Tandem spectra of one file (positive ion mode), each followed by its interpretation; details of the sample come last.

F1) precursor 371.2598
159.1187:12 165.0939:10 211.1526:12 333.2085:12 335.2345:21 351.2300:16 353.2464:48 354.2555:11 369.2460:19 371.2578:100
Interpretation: Ion formula C24H35O3+; adduct and structure open. May be an in-source fragment. Elutes at 258 s.

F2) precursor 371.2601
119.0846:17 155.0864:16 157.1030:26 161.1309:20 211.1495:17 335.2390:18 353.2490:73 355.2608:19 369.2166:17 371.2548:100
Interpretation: Ion formula C24H35O3+; adduct and structure open. May be an in-source fragment. Elutes at 259 s.

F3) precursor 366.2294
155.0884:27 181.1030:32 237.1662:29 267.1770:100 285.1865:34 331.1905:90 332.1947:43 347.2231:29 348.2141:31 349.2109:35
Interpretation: Tentative composition C20H32NO5+. Confidence 0.80. Elutes at 260 s.
Fragment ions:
348.2141 C20H30NO4+
331.1905 C20H27O4+
285.1865 C19H25O2+
267.1770 C19H23O+
237.1662 C18H21+
181.1030 C14H13+

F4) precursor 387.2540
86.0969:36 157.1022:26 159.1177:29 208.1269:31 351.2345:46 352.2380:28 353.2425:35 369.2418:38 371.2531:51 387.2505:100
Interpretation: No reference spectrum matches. No confident formula. Losses from the precursor: H2O to 369.2418. Fragments with one fitting formula: 159.1177 C12H15+, 157.1022 C12H13+, 86.0969 C5H12N+. Often a marker: 86.0969 (leucine or isoleucine immonium); isomers are possible. Elutes at 267 s.

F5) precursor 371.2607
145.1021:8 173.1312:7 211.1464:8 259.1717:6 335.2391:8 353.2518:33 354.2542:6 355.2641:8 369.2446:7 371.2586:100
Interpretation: Ion formula C24H35O3+; adduct and structure open. Likely class: Steroids and steroid derivatives. Confidence 0.98. Elutes at 277 s.
Fragment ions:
371.2586 precursor
335.2391 C24H31O+
259.1717 C17H23O2+
211.1464 C16H19+
173.1312 C13H17+
145.1021 C11H13+

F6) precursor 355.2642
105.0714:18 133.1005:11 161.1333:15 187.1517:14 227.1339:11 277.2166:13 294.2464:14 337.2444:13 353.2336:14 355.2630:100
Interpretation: Ion formula C24H35O2+; adduct and structure open. This scan alone may not settle the call. Elutes at 269 s.

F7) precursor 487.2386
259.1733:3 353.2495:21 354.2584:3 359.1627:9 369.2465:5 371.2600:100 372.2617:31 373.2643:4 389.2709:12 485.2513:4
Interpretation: C24H39O8S+; most likely C24H38O8S as [M+H]+. No structure assigned. Likely class: Steroids and steroid derivatives. Confidence 0.76. Elutes at 276 s.
Fragment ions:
389.2709 C24H37O4+
371.2600 C21H39O3S+
353.2495 C21H37O2S+
Candidates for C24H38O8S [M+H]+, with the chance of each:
CC(CCC(=O)O)C1CCC2C3C(OS(=O)(=O)O)CC4CC(=O)CCC4(C)C3CC(O)C12C: 0.32
CC(CCC(=O)O)C1CCC2C3C(O)CC4CC(=O)CCC4(C)C3CC(OS(=O)(=O)O)C12C (in silico): 0.04
CC(CCC(=O)O)C1CCC2C3C(O)C=C4CC(OS(=O)(=O)O)CCC4(C)C3CC(O)C12C (in silico): 0.03
none of these: 0.61

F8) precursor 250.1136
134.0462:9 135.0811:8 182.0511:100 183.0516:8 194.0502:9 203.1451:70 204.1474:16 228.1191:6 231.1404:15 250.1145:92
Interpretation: Tentatively N-(3-methylbut-2-enyl)-2-methylsulfanyl-7H-purin-6-amine, CSc1nc(NCC=C(C)C)c2[nH]cnc2n1 (C11H15N5S, [M+H]+). Elutes at 273 s.

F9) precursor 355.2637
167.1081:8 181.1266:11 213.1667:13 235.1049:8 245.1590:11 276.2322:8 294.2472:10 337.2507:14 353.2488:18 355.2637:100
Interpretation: Tentative composition C24H35O2+. Elutes at 268 s.

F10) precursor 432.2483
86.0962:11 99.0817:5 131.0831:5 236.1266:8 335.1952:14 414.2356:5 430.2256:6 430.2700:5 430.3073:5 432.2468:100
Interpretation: Tentative composition C21H35N3NaO5+. This scan alone may not settle the call. Confidence 0.75. Elutes at 264 s.
Fragment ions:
432.2468 precursor
414.2356 C21H33N3NaO4+
99.0817 C6H11O+
86.0962 C5H12N+

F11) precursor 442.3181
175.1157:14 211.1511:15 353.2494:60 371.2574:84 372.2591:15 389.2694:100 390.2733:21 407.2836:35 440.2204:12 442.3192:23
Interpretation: C24H44NO6+; most likely C24H40O6 as [M+NH4]+. No structure assigned. Likely class: Steroids and steroid derivatives. Confidence 0.86. Elutes at 260 s.
Fragment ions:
442.3192 precursor
389.2694 C24H37O4+
371.2574 C24H35O3+
353.2494 C24H33O2+
Candidates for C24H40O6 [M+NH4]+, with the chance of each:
CC(CCC(=O)O)C1CCC2C3C(O)CC4(O)CC(O)CCC4(C)C3CC(O)C12C: 0.06
CC(CCC(=O)O)C1(O)CCC2C3C(O)CC4CC(O)CCC4(C)C3CC(O)C21C: 0.04
CC(CCC(=O)O)C1CCC2C3C(O)C(O)C4CC(O)CCC4(C)C3CC(O)C12C: 0.04
none of these: 0.86

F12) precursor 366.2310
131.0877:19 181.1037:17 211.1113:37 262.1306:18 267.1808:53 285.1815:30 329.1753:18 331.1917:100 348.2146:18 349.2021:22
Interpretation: Tentative composition C20H32NO5+. Some main peaks are unassigned, so the spectrum may be mixed. Elutes at 258 s.

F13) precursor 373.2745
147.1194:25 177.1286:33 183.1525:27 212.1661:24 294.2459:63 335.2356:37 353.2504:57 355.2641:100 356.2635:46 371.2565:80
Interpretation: Ion formula C24H37O3+; adduct and structure open. Elutes at 275 s.

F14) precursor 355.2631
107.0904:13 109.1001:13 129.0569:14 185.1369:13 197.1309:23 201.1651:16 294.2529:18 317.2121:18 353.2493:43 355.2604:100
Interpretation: Ion formula C24H35O2+; adduct and structure open. This scan alone may not settle the call. Elutes at 274 s.

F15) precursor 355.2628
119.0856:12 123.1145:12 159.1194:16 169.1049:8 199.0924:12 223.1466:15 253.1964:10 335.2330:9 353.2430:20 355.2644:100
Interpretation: Ion formula C24H35O2+; adduct and structure open. This scan alone may not settle the call. Elutes at 270 s.

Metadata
Species: Mus musculus
Instrument: maXis
Strain: C57Bl/6
Material: feces
Treatment: high-fat diet
Time: 11 months
Health: obese no IgA
Extract: ethanol-water (9:1)
Genotype: Iga knockout
Method: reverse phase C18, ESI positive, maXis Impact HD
Antibiotics: none
Dataset: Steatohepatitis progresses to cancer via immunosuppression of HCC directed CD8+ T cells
